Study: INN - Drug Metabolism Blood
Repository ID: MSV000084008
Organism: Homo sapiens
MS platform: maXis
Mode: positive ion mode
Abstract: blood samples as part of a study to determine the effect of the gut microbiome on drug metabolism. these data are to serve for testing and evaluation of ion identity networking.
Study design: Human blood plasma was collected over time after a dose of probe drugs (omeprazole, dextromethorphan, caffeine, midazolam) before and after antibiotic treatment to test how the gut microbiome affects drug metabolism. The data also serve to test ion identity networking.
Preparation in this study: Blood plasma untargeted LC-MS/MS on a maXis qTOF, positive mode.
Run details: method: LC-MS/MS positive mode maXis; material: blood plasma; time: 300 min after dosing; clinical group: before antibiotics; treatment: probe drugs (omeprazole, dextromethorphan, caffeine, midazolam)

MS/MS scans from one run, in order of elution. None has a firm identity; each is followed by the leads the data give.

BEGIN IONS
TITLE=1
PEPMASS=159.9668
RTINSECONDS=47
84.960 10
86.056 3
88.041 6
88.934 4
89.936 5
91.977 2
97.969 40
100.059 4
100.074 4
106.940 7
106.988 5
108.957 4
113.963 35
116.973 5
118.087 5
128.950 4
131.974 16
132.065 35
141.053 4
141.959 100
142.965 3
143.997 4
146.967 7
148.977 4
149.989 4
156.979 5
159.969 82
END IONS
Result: No formula scored well. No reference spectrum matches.

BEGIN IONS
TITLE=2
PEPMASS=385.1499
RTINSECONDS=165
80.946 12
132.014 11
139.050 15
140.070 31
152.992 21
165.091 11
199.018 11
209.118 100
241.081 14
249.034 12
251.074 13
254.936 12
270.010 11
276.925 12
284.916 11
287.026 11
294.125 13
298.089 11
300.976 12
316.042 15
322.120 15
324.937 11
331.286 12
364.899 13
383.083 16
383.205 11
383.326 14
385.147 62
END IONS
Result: Losses from the precursor: C6H8O6 to 209.118. Candidate ion formulas, none certain: C17H26N2O6P+, score 0.13. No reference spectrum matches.

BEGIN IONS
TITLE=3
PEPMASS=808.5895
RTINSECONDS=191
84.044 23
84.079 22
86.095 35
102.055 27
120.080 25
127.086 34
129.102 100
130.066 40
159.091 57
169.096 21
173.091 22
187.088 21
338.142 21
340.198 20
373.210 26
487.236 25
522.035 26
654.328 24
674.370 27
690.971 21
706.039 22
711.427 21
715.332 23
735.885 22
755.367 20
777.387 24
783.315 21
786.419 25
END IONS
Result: Small ions: 102.055 C4H8NO2+, 86.095 C5H12N+, 84.079 C5H10N+. Possible markers: 86.095 (leucine or isoleucine immonium), 84.079 (lysine or pipecolate immonium). No formula scored well. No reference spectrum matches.

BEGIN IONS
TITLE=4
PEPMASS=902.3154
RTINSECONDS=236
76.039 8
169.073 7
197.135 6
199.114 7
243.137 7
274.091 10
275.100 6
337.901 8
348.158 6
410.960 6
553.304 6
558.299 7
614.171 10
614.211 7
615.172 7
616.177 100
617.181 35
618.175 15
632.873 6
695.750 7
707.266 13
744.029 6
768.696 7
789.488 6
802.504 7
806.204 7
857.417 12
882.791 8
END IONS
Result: Small ions: 76.039 C2H6NO2+. No formula scored well. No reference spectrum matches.

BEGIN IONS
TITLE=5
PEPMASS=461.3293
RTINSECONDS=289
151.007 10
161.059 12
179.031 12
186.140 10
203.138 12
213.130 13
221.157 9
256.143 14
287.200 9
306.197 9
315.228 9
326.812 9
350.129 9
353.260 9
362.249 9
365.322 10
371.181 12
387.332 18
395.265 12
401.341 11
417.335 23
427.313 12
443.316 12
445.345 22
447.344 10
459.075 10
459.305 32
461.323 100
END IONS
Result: Losses from the precursor: H2O to 443.316, C2H2O3 to 387.332. No formula scored well. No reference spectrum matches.

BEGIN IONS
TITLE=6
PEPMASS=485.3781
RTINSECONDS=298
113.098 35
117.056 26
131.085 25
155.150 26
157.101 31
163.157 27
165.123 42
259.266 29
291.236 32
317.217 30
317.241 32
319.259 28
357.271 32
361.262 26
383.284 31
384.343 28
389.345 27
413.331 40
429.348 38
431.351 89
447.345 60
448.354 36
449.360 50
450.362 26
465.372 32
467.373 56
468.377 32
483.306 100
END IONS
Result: Losses from the precursor: HF to 465.372, 2 H2O to 449.360. Small ions: 163.157 C6H19N4O+, 113.098 C7H13O+. No formula scored well. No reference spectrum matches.

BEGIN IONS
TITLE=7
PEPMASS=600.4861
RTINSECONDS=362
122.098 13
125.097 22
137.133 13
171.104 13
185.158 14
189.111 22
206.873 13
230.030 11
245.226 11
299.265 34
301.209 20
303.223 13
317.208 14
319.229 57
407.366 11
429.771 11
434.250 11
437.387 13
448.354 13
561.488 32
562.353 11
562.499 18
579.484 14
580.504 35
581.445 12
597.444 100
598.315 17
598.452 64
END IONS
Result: Small ions: 122.098 C8H12N+. No formula scored well. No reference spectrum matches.
